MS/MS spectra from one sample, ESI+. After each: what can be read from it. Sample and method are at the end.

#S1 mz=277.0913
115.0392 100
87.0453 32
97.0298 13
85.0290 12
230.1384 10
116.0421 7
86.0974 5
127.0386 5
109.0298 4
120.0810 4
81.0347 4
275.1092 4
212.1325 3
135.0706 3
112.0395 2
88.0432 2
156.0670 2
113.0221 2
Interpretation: Losses from the precursor: C6H10O5 to 115.0392. Low-mass fragments fit 115.0392 C5H7O3+, 85.0290 C4H5O2+. It comes off at 0.4 min.

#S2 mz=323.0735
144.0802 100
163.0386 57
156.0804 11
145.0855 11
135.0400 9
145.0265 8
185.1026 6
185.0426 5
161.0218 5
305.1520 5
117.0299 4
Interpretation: Low-mass fragments fit 144.0802 C10H10N+. It comes off at 1.3 min.

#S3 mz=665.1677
323.0738 100
365.0851 24
185.0420 22 C6H10NaO5+
161.0219 20
324.0767 16
622.0339 10
163.0368 8 C7H8NaO3+
366.0887 5
Interpretation: Best ion formula, uncertain: C28H34NaO17+. (p = 0.66). It comes off at 1.3 min.

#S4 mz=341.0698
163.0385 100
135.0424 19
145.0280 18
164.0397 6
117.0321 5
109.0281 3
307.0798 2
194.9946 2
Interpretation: Formula candidates: C16H13N4O3S+ (90% of fragment height). Under C16H13N4O3S+: peaks explained: 163.0385 C9H7O3+, 145.0280 C9H5O2+. It comes off at 1.3 min.

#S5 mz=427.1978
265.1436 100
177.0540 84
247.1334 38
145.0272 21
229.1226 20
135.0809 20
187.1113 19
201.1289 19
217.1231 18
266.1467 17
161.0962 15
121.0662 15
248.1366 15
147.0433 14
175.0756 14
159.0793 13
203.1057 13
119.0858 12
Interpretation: Losses from the precursor: C6H10O5 to 265.1436, C6H12O6 to 247.1334. Low-mass fragments fit 135.0809 C9H11O+, 119.0858 C9H11+. It comes off at 1.9 min.

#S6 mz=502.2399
254.1853 100 C13H24N3O2+
236.1757 96 C13H22N3O+
112.0876 34 C5H10N3+
95.0618 20
255.1915 19
237.1777 14
502.2380 6 precursor
218.1649 6 C13H20N3+
219.1662 4
129.1027 3
113.0896 3
Interpretation: Best ion formula, uncertain: C22H36N3O10+. (p = 0.50). It comes off at 3.1 min.

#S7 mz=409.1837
409.1849 100 precursor
203.0518 30 C6H12NaO6+
229.1187 17 C13H18NaO2+ (loss of C6H12O6)
230.1382 8
231.1341 7 C13H20NaO2+ (loss of C6H10O6)
164.1060 6
305.1074 5
212.1329 5
323.1994 4
210.1109 4
84.0436 3
Interpretation: Ion C19H30NaO8+, likely [M+Na]+ of C19H30O8; structure open. This scan alone may not settle the call. (p = 0.83). It comes off at 3.2 min.
Chance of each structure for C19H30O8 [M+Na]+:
Citroside A, CC(=O)C=C=C1C(C)(C)CC(O)CC1(C)OC1OC(CO)C(O)C(O)C1O (0.38)
something else (0.62)

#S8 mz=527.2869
325.1069 100 C19H17O5+
307.0931 21 C14H15N2O6+
258.1677 19
134.0820 17
293.0836 15
326.1097 14
439.1857 11 C24H27N2O6+ (loss of C4H12N2)
265.0868 9 C17H13O3+
351.0853 7
169.0986 7
259.1717 6
308.0985 5
297.1142 5
115.0851 5
440.1838 5
201.0517 5
212.1631 5 C12H22NO2+
266.0883 5
Interpretation: Best ion formula, uncertain: C28H39N4O6+. (p = 0.57). It comes off at 3.2 min.
Chance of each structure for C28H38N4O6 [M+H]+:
COc1cc(C2Oc3c(OC)cc(C=CC(=O)NCCCCN)cc3C2C(=O)NCCCCN)ccc1O (in silico) (0.19)
something else (0.81)

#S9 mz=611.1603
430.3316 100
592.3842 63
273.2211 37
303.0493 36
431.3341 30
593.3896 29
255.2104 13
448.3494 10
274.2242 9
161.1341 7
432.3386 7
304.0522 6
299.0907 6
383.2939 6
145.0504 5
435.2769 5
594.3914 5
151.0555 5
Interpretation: Best ion formula, uncertain: C27H31O16+. Some main peaks are unassigned, so the spectrum may be mixed. It comes off at 3.6 min.

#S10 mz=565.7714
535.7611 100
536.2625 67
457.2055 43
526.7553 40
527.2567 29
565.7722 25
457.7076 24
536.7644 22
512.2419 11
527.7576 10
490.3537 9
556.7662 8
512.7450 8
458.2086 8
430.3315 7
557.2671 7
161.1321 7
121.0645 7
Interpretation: Losses from the precursor: CH2O to 535.7611. Low-mass fragments fit 161.1321 C12H17+. It comes off at 4.2 min.

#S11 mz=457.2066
191.1431 100 C13H19O+
137.0955 96 C9H13O+
145.0481 82
127.0378 77 C6H7O3+
133.1008 73 C10H13+
115.0385 56 C5H7O3+
151.1105 46 C10H15O+
209.1531 44 C13H21O2+
97.0286 42 C5H5O2+
173.1328 40 C13H17+
133.0499 35 C5H9O4+
85.0292 32
135.0803 31 C9H11O+
149.1313 31 C11H17+
107.0863 23
109.0661 23
163.0582 22
109.0284 19 C6H5O2+
Interpretation: Best ion formula, uncertain: C22H33O10+. (p = 0.53). It comes off at 4.2 min.

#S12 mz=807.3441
652.2511 100
684.2745 83
653.2538 60 C35H41O12+ (loss of C6H10N4O)
634.2423 55 C38H36NO8+ (loss of C3H15N3O5)
757.3099 53 C40H45N4O11+ (loss of CH6O2)
775.3196 47 C40H47N4O12+ (loss of CH4O)
522.2238 40
685.2800 39
613.2664 39
776.3230 35 C40H48N4O12+•
807.3431 34 precursor
635.2471 30 C35H39O11+ (loss of C6H12N4O2)
654.2631 29 C33H40N3O11+ (loss of C8H11NO2)
204.0617 28 C6H10N3O5+
758.3118 26
490.1978 24
310.1238 23
789.3333 23 C41H49N4O12+ (loss of H2O)
Interpretation: Ion C41H51N4O13+, likely [M+H]+ of C41H50N4O13; structure open. Likely class: Tetrapyrroles and derivatives. This scan alone may not settle the call. (p = 0.88). It comes off at 4.7 min.
Chance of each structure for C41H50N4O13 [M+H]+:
C=CC1=C(C)C(Cc2[nH]c(C3c4[nH]c(Cc5[nH]c(C=O)c(C)c5CCOC5OC(CO)C(O)C(O)C5O)c(C)c4C(=O)C3C(=O)OC)c(CCC(=O)O)c2C)NC1=O (0.40)
something else (0.60)

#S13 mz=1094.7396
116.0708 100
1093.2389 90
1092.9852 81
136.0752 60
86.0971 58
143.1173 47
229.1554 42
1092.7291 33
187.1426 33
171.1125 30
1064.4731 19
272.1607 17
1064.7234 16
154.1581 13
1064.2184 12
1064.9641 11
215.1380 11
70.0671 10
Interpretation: Losses from the precursor: CH2O to 1064.7234. Low-mass fragments fit 154.1581 C10H20N+, 116.0708 C5H10NO2+, 86.0971 C5H12N+. Commonly read as 86.0971 (leucine or isoleucine immonium), though other structures fit. It comes off at 5.8 min.

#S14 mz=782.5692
184.0735 100 C5H15NO4P+
780.5452 11
146.9816 11
721.4806 11
277.1811 9
613.4415 9
185.0763 7
645.4722 7
597.4888 6
575.5013 5 C37H67O4+
614.4432 5
207.9983 4
722.4698 4
Interpretation: Best ion formula, uncertain: C44H81NO8P+. (p = 0.70). It comes off at 8.7 min.

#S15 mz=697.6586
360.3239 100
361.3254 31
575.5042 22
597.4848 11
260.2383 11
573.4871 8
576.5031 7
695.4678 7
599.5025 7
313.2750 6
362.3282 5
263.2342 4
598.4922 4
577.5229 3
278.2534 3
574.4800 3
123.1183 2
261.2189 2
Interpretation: Best ion formula, uncertain: C44H86N2NaO2+. (p = 0.84). It comes off at 9.7 min.

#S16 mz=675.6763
338.3424 100 C22H44NO+
339.3454 28
303.3028 26 C22H39+
321.3139 25 C22H41O+
575.5047 16
170.1527 11 C10H20NO+
322.3162 11
97.0991 8
109.0985 6
576.4999 6
142.1237 6
184.1707 6
212.1974 5
Interpretation: A weak lead: FA 22:1 amide, C22H43NO, [2M+H]+. This ion alone may not settle the call. (p = 0.88). It comes off at 9.7 min.

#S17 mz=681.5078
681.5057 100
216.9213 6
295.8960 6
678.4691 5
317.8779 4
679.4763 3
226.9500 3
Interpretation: Likely inorganic or metal-containing ion. (p = 0.80). It comes off at 11.3 min.

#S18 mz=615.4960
615.4960 100 precursor
337.2708 7
359.2548 5 C21H36NaO3+
Interpretation: Best ion formula, uncertain: C37H68NaO5+. It comes off at 12.1 min.

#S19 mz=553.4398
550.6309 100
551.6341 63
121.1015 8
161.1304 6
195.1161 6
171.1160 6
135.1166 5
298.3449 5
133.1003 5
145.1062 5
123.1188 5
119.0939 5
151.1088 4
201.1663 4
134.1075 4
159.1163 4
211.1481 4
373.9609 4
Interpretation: Composition C40H57O+; not identified further. This scan alone may not settle the call. Some main peaks are unassigned, so the spectrum may be mixed. It comes off at 13.0 min.

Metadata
Source given for the study: food metagenome
Acquired on: maXis
Sample: method: C18 reversed-phase UHPLC, maXis Impact, positive mode; extract: ethanol; material: tomato; time: Day 2
Study: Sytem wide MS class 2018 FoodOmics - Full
